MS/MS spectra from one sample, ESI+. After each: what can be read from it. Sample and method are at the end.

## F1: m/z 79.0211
79.021	100.0 = C2H7OS+ (precursor)
63.998	60.8
61.011	19.5 = C2H5S+ loss of H2O
56.965	7.1
62.019	1.7
62.990	1.4
ID: [M+H]+ of C2H6OS; probably Dimethyl sulfoxide, C[S+](C)[O-] or a near isomer. (p = 0.77). Retention 175 s.
Candidates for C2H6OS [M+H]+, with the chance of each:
- Dimethyl sulfoxide, C[S+](C)[O-] 0.39
- not listed 0.61

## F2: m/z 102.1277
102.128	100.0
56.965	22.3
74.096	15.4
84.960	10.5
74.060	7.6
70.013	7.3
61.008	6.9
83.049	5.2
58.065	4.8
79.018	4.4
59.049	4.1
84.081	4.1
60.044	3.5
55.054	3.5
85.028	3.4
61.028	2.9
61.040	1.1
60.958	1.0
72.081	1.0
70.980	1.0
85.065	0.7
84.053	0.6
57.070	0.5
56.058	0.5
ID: The ion is C6H16N+. Retention 183 s.

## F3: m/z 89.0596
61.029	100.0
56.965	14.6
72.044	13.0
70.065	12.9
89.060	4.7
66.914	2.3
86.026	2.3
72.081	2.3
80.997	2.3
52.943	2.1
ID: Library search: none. No formula scored well. Mass differences fit C2H4 to 61.029. Fragments with one fitting formula: 61.029 C2H5O2+. Retention 181 s.

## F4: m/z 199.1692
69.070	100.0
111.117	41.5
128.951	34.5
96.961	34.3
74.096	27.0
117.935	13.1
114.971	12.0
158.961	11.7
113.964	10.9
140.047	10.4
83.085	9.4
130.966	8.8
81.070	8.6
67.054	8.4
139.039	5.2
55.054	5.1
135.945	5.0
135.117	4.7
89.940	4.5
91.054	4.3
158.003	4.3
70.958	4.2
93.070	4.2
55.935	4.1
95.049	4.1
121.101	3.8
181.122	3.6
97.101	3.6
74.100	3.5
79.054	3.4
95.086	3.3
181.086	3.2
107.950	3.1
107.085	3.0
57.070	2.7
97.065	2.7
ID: Ion C12H23O2+, likely [M+H]+ of C12H22O2; structure open. Much of the strong signal is not assigned to this ion. Retention 180 s.

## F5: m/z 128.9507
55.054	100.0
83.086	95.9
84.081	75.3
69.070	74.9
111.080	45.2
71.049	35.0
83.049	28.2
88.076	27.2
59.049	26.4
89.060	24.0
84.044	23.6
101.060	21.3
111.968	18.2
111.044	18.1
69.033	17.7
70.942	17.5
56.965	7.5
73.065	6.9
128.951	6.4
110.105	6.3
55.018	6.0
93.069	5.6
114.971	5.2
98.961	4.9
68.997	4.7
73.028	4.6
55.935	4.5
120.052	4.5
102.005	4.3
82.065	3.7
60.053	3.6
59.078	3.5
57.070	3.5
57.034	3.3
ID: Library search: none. No formula scored well. Retention 184 s.

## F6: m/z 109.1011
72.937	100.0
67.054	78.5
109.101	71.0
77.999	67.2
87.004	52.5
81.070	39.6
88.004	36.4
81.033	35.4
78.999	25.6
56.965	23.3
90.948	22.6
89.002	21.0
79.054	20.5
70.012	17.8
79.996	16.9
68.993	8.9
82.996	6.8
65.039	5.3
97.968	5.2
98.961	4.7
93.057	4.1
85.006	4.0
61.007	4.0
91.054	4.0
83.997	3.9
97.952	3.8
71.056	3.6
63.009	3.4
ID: Ion formula probably C8H13+. Possibly formed in the source. Much of the strong signal is not assigned to this ion. Retention 180 s.

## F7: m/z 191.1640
59.049	100.0 = C3H7O+
105.963	21.9
57.070	16.4 = C4H9+
128.951	12.8
96.961	10.2
149.952	7.7
101.060	6.6 = C5H9O2+ loss of C5H14O
113.963	5.9
108.904	5.7
154.967	4.1
114.972	4.1
73.065	4.0 = C4H9O+
149.931	3.8
105.934	3.7
131.951	3.6
125.964	3.5
174.055	3.4
126.972	2.3
110.009	2.1
ID: Ion C10H23O3+, likely [M+H]+ of C10H22O3; structure open. Likely class: Organooxygen compounds. (p = 0.79). Retention 177 s.
Candidates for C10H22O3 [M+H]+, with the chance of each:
- 1-(1-butoxypropan-2-yloxy)propan-2-ol, CCCCOCC(C)OCC(C)O 0.18
- 2-(2-butoxypropoxy)propan-1-ol, CCCCOC(C)COC(C)CO 0.05
- not listed 0.77

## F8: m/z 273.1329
137.059	100.0 = C8H9O2+
256.019	43.3
153.018	29.5
163.075	26.9 = C10H11O2+
233.005	8.9
244.996	8.7
96.961	6.8
251.014	6.3
158.961	5.4
204.134	5.2
139.111	5.1 = C9H15O+
208.858	4.8
114.054	4.4
ID: Ion formula probably C13H21O6+. (p = 0.58). Retention 177 s.

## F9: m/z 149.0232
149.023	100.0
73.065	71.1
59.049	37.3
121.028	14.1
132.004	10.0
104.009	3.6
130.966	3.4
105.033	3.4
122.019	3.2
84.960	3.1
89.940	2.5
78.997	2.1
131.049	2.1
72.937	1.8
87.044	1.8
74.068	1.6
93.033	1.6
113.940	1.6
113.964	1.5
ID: Ion formula probably C8H5O3+. Possibly formed in the source. Retention 178 s.

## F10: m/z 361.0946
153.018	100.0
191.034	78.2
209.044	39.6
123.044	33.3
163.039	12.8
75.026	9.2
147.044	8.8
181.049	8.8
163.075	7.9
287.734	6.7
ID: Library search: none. Formula candidates: C15H21O8S+ (95% of fragment height); C18H18ClN2O4+ (89% of fragment height). The first would be C15H20O8S as [M+H]+. Under C15H21O8S+: fragment formulas: 209.044 C10H9O5+, 191.034 C10H7O4+, 181.049 C9H9O4+, 163.075 C10H11O2+, 163.039 C9H7O3+, 153.018 C7H5O4+, 147.044 C9H7O2+, 123.044 C7H7O2+, 75.026 C3H7S+. Retention 180 s.

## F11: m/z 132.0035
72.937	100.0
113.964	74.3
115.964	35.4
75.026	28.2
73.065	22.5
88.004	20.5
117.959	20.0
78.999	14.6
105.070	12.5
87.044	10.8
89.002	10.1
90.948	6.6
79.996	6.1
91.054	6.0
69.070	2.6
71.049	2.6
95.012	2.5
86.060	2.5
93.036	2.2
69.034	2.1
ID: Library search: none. No formula scored well. Retention 182 s.

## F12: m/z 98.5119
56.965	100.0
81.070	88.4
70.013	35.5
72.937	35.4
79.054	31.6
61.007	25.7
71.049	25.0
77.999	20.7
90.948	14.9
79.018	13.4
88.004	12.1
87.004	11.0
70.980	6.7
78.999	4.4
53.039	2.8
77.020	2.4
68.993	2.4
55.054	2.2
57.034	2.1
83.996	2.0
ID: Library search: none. No formula scored well. Retention 176 s.

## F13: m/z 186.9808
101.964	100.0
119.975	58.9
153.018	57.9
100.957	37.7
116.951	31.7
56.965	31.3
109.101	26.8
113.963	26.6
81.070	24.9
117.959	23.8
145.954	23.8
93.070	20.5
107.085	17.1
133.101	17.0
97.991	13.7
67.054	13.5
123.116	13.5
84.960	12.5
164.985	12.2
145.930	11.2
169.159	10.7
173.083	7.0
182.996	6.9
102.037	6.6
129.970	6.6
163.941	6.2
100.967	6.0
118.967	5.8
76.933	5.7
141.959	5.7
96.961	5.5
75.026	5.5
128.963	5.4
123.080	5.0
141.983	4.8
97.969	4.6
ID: Reads as inorganic or metal-containing ion. This scan alone may not settle the call. (p = 0.78). Retention 179 s.

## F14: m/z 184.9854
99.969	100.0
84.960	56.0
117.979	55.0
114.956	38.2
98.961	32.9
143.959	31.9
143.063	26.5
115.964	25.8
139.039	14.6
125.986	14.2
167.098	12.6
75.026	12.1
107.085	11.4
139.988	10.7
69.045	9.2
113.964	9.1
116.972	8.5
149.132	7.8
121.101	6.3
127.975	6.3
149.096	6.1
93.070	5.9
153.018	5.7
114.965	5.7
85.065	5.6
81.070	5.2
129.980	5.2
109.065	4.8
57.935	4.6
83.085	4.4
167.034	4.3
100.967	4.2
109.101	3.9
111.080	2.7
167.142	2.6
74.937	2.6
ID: Reads as inorganic or metal-containing ion. (p = 0.80). Retention 175 s.

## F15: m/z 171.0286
127.039	100.0 = C6H7O3+ loss of CO2
153.018	78.0 = C7H5O4+ loss of H2O
109.028	64.9 = C6H5O2+ loss of CH2O3
125.023	40.1 = C6H5O3+ loss of CH2O2
107.013	26.7
171.029	26.4 = C7H7O5+ (precursor)
130.966	22.5
107.085	18.0
128.951	17.3
81.033	14.2 = C5H5O+ loss of C2H2O4
69.070	11.7
153.091	9.4
93.070	9.0
96.961	8.1
111.044	7.6
89.071	7.6
125.096	7.5
135.117	7.0
81.070	6.9
109.101	6.9
67.054	6.5
97.065	6.0
72.044	5.9
109.959	5.9
72.937	5.7
153.127	5.6
89.940	5.6
83.085	5.3
83.049	5.1 = C5H7O+ loss of C2O4
95.085	3.4
84.960	3.4
79.054	3.3
130.008	3.3
135.081	3.1
135.007	3.1
98.961	3.1
ID: [M+H]+ of C7H6O5; a weak lead is Gallic acid, O=C(O)c1cc(O)c(O)c(O)c1 or something close to it. (p = 0.52). Retention 179 s.
Candidates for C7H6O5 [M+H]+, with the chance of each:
- Gallic acid, O=C(O)c1cc(O)c(O)c(O)c1 0.25
- 7-oxabicyclo[4.2.0]octa-1(6),2,4-triene-4,5,8,8-tetrol, Oc1ccc2c(c1O)OC2(O)O 0.04
- not listed 0.71

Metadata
Listed for the study as a whole: Aspergillaceae sp., Meruliaceae sp.
Instrument: Q Exactive Plus
Sample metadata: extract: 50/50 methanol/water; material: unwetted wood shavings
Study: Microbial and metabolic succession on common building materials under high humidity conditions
Tags: metabolomics, built environment, wood
